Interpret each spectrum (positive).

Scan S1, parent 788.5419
major [50-100%]: 788.541 [C42H79NO10P+ (precursor)]
moderate [10-50%]: 184.072,728.519 [C40H75NO8P+ (loss of C2H4O2)]
minor [0-10%]: 341.305 [C21H41O3+],423.344,746.528 [C40H77NO9P+ (loss of C2H2O)],770.530 [C42H77NO9P+ (loss of H2O)],786.014
Result: Likely formula C42H78NO10P ([M+H]+, ion C42H79NO10P+). Class: Glycerophospholipids. (p = 0.74). Eluted at 3.7 min.

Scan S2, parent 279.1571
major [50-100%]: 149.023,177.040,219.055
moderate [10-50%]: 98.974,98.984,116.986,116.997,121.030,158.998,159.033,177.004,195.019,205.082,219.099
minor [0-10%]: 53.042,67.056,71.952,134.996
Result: Likely formula C16H22O4 ([M+H]+, ion C16H23O4+). Much of the strong signal is not assigned to this ion. Eluted at 3.5 min.

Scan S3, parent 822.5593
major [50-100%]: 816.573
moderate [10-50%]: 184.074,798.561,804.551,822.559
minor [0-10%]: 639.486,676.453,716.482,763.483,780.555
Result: Ion formula probably C46H81NO9P+. This scan alone may not settle the call. Eluted at 4.0 min.

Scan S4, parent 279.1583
major [50-100%]: 149.022 [C8H5O3+]
moderate [10-50%]: 177.007,177.040,195.017,195.053,201.044,219.056
minor [0-10%]: 56.966,98.975,116.987,121.027,149.096 [C10H13O+],159.027,177.023,209.080 [C11H13O4+ (loss of C5H10)],237.060
Result: Likely formula C16H22O4 ([M+H]+, ion C16H23O4+). Class: Benzene and substituted derivatives. This scan alone may not settle the call. (p = 0.91). Eluted at 4.0 min.
Structure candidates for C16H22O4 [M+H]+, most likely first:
- Dibutyl phthalate, CCCCOC(=O)c1ccccc1C(=O)OCCCC (0.30)
- Diisobutyl phthalate, CC(C)COC(=O)c1ccccc1C(=O)OCC(C)C (0.12)
- something else (0.58)

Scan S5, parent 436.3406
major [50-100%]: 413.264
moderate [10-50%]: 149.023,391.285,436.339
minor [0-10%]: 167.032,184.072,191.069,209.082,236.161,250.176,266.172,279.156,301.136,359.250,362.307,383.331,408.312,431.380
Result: Ion formula probably C26H46NO4+. This scan alone may not settle the call. Much of the strong signal is not assigned to this ion. Eluted at 3.4 min.

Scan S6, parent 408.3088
major [50-100%]: 149.022 [C8H5O3+]
moderate [10-50%]: 167.034 [C8H7O4+],250.177,383.329,391.281 [C24H39O4+ (loss of NH3)]
minor [0-10%]: 57.073,71.088,184.072,191.070,206.151,220.169,236.161,266.170,279.157,341.239,359.249,401.291,408.304
Result: Likely formula C24H38O4 ([M+NH4]+, ion C24H42NO4+). Class: Benzene and substituted derivatives. (p = 0.84). Eluted at 3.4 min.
Structure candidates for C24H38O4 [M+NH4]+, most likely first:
- Bis(2-ethylhexyl) terephthalate, CCCCC(CC)COC(=O)c1ccc(C(=O)OCC(CC)CCCC)cc1 (0.30)
- bis(2-ethylhexyl) benzene-1,3-dicarboxylate, CCCCC(CC)COC(=O)c1cccc(C(=O)OCC(CC)CCCC)c1 (0.09)
- dioctyl benzene-1,4-dicarboxylate, CCCCCCCCOC(=O)c1ccc(C(=O)OCCCCCCCC)cc1 (0.06)
- bis(6-methylheptyl) benzene-1,3-dicarboxylate, CC(C)CCCCCOC(=O)c1cccc(C(=O)OCCCCCC(C)C)c1 (0.04)
- dioctyl benzene-1,3-dicarboxylate, CCCCCCCCOC(=O)c1cccc(C(=O)OCCCCCCCC)c1 (0.04)
- something else (0.47)

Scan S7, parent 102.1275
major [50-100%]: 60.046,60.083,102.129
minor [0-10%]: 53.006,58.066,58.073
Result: Ion formula probably C6H16N+. Much of the strong signal is not assigned to this ion. Eluted at 4.1 min.

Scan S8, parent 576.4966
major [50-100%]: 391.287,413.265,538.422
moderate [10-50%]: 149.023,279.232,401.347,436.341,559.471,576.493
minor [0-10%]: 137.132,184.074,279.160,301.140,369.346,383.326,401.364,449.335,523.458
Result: Composition C36H66NO4+; not identified further. This scan alone may not settle the call. Eluted at 4.0 min.

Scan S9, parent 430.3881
major [50-100%]: 312.326 [C20H42NO+],430.388 [C25H52NO4+ (precursor)]
moderate [10-50%]: 174.149 [C9H20NO2+],297.279 [C19H37O2+],313.328
minor [0-10%]: 71.086,125.000,130.129,137.134,138.130,149.024,156.140,174.163,184.073,205.087,312.358,313.221,412.365
Result: Ion formula probably C25H52NO4+. This scan alone may not settle the call. (p = 0.73). Eluted at 4.1 min.

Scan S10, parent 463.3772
major [50-100%]: 445.366 [C29H49O3+ (loss of H2O)],463.378 [C29H51O4+ (precursor)]
moderate [10-50%]: 137.058,177.091 [C11H13O2+],181.087,403.367,417.368
minor [0-10%]: 139.073,151.078,163.108,165.089,167.068,184.075,203.107 [C13H15O2+],213.128 [C15H17O+],222.902,227.182,427.365
Result: Likely formula C29H50O4 ([M+H]+, ion C29H51O4+). (p = 0.78). Eluted at 3.5 min.
Structure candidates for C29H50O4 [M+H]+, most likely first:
- Alpha-Tocospiro A, CC(=O)C1(O)C(C)=C(C)C(=O)C12CCC(C)(CCCC(C)CCCC(C)CCCC(C)C)O2 (0.19)
- CC(=O)C12OC(C)(CCCC(C)CCCC(C)CCCC(C)C)CCC1(O)C(=O)C(C)=C2C (0.06)
- Cc1c(C)c2c(c(C(O)O)c1O)CCC(C)(CCCC(C)CCCC(C)CCCC(C)C)O2 (0.05)
- something else (0.70)

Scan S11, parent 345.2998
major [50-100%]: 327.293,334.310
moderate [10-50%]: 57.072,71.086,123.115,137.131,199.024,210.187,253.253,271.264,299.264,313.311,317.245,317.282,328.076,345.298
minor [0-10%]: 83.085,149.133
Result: Composition C20H41O4+; not identified further. Much of the strong signal is not assigned to this ion. Eluted at 3.3 min.

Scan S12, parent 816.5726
major [50-100%]: 816.572 [C44H83NO10P+ (precursor)]
moderate [10-50%]: 184.074,798.563 [C44H81NO9P+ (loss of H2O)]
minor [0-10%]: 279.232 [C18H31O2+],391.283 [C24H39O4+],413.266,436.343 [C26H46NO4+],538.423 [C28H61NO6P+],559.471 [C36H63O4+],576.499 [C36H66NO4+],676.451 [C35H67NO9P+],716.487 [C38H71NO9P+],780.550 [C44H79NO8P+ (loss of 2 H2O)]
Result: Ion formula probably C44H83NO10P+. Another ion of the same compound would help confirm this. (p = 0.66). Eluted at 4.0 min.

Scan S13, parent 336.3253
major [50-100%]: 310.310 [C20H40NO+ (loss of C2H2)],336.325 [C22H42NO+ (precursor)]
moderate [10-50%]: 319.298 [C22H39O+ (loss of NH3)]
minor [0-10%]: 55.056,57.073,69.072,81.071,121.100,123.116,133.100,135.117 [C10H15+],142.124,147.117,149.132 [C11H17+],175.149,254.250,293.176,301.290 [C22H37+ (loss of H2O + NH3)]
Result: Composition C22H42NO+; not identified further. This scan alone may not settle the call. (p = 0.96). Eluted at 3.9 min.

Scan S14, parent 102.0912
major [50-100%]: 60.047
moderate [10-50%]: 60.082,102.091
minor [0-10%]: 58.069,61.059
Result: Ion formula probably C5H12NO+. Much of the strong signal is not assigned to this ion. Eluted at 3.5 min.

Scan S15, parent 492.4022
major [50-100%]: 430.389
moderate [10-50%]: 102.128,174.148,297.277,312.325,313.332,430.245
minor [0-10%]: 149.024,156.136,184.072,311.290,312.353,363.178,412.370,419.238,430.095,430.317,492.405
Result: Ion formula probably C30H54NO4+. This spectrum alone may not be enough to confirm it. Eluted at 4.1 min.

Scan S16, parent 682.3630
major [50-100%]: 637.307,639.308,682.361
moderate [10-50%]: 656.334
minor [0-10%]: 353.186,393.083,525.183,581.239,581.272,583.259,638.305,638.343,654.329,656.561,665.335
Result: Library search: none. Tentative formulas, best first: C44H48N3O4+, score 0.09. Neutral losses: C2H7N to 637.307. Eluted at 3.5 min.

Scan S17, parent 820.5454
major [50-100%]: 820.546 [C44H80NNaO9P+ (precursor)]
moderate [10-50%]: 637.478,761.470 [C41H71NaO9P+ (loss of C3H9N)],804.569
minor [0-10%]: 184.072,383.330,413.265,414.268,564.435,621.500,780.549,786.559,802.540,802.585
Result: Ion formula probably C44H80NNaO9P+. (p = 0.77). Eluted at 4.0 min.

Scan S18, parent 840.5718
major [50-100%]: 822.562 [C46H81NO9P+ (loss of H2O)],838.556,840.572 [C46H83NO10P+ (precursor)]
moderate [10-50%]: 184.073,804.551 [C46H79NO8P+ (loss of 2 H2O)],812.539 [C44H79NO10P+ (loss of C2H4)],820.544
minor [0-10%]: 629.470 [C39H66O4P+],655.486 [C34H72O9P+],672.419 [C35H63NO9P+],753.463,779.476,781.493,794.527,802.533,806.555,826.530,837.872
Result: A weak lead: PC 38:5;O2, C46H82NO10P, [M+H]+. (p = 0.56). Eluted at 3.6 min.

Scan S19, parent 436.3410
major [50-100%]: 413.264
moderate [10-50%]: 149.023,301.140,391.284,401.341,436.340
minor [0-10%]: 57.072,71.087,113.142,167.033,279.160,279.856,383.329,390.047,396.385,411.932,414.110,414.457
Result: Ion formula probably C26H46NO4+. This spectrum alone may not be enough to confirm it. Much of the strong signal is not assigned to this ion. Eluted at 4.0 min.

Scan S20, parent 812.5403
major [50-100%]: 812.539 [C42H80NNaO10P+ (precursor)]
moderate [10-50%]: 753.466 [C39H71NaO10P+ (loss of C3H9N)],806.553
minor [0-10%]: 184.074,629.474,706.465,718.464,770.535,772.546,778.536,788.538,794.532 [C42H78NNaO9P+ (loss of H2O)],796.549,809.944
Result: Ion formula probably C42H80NNaO10P+. Class: Glycerophospholipids. Another ion of the same compound would help confirm this. (p = 0.85). Eluted at 3.6 min.

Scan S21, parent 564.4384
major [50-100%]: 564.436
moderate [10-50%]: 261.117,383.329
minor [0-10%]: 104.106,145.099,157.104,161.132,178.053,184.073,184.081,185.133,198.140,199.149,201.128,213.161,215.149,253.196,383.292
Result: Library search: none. Formula: undetermined. Small ions: 161.132 C12H17+, 104.106 C5H14NO+. Commonly read as 104.106 (choline), though other structures fit. Eluted at 4.0 min.

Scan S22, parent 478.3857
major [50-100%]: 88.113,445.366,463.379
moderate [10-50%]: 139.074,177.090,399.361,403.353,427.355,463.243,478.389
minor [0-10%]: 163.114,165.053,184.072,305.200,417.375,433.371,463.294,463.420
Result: Ion formula probably C29H52NO4+. This scan alone may not settle the call. Eluted at 3.5 min.

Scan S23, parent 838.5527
major [50-100%]: 812.540 [C44H79NO10P+ (loss of C2H2)],838.557 [C46H81NO10P+ (precursor)]
moderate [10-50%]: 184.073,629.474,753.465 [C41H70O10P+ (loss of C5H11N)],820.546 [C46H79NO9P+ (loss of H2O)],826.530
minor [0-10%]: 655.484 [C41H68O4P+],772.543,779.480 [C43H72O10P+ (loss of C3H9N)],790.558,794.523,802.530,806.552,808.541,808.579,809.944
Result: Likely the lipid PC 38:6;O2 (C46H80NO10P, [M+H]+). This scan alone may not settle the call. (p = 0.71). Eluted at 3.6 min.

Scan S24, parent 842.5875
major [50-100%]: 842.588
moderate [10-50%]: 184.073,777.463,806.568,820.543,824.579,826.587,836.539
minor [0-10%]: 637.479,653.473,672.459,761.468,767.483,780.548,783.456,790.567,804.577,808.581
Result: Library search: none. Formula: undetermined. Neutral losses: H2O to 824.579, 2 H2O to 806.568. Eluted at 4.0 min.

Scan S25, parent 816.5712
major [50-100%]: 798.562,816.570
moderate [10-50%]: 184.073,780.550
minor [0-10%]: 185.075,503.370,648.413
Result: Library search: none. Formula: undetermined. Neutral losses: H2O to 798.562, 2 H2O to 780.550. Eluted at 3.5 min.

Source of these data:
Sample origin: Homo sapiens
Material: plasma
Study: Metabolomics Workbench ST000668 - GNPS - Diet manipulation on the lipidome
